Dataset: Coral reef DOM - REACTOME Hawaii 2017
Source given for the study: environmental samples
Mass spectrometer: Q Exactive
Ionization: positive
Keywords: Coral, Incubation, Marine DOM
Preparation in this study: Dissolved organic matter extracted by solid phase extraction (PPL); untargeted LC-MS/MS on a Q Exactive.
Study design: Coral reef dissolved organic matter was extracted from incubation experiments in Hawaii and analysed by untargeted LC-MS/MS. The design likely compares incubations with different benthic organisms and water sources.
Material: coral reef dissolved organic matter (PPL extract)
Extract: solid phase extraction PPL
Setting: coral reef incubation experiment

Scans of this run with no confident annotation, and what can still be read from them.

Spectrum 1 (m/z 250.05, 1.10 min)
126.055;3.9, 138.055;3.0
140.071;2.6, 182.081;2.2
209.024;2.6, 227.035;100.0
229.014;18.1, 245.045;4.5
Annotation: Reads as metal adduct ion.

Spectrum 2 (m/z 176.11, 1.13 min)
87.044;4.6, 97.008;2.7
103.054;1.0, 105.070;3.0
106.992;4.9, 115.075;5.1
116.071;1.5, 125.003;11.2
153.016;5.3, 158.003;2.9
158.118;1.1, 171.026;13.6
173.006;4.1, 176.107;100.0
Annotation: No formula scored well. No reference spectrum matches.

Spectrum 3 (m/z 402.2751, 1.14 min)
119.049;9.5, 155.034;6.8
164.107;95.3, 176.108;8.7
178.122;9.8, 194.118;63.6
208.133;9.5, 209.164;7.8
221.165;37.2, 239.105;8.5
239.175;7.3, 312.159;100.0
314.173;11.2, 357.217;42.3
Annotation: By mass alone: 164.107 C10H14NO+. No formula scored well. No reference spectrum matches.

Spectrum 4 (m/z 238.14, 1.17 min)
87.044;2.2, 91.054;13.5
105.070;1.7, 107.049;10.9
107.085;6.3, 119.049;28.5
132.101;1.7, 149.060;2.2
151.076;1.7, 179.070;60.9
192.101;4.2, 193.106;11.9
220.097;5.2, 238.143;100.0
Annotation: No formula scored well. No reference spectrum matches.

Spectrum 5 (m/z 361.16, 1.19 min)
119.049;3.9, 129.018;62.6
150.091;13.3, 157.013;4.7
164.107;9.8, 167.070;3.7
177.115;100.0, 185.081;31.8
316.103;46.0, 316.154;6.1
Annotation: No formula scored well. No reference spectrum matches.

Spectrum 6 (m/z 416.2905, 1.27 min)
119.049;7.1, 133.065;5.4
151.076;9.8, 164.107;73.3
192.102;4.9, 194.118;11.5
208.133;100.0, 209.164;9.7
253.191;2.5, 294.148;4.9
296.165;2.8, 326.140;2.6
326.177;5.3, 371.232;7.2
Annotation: By mass alone: 164.107 C10H14NO+, 151.076 C9H11O2+. No formula scored well. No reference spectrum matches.

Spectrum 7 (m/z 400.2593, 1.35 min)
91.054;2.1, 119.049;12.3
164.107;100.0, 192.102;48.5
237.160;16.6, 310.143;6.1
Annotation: By mass alone: 164.107 C10H14NO+. No formula scored well. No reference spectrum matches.

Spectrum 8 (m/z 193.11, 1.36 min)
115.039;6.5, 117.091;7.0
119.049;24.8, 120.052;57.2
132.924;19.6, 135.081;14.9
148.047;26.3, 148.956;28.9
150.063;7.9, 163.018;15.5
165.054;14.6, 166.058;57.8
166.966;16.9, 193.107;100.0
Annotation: By mass alone: 135.081 C9H11O+. No formula scored well. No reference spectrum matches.
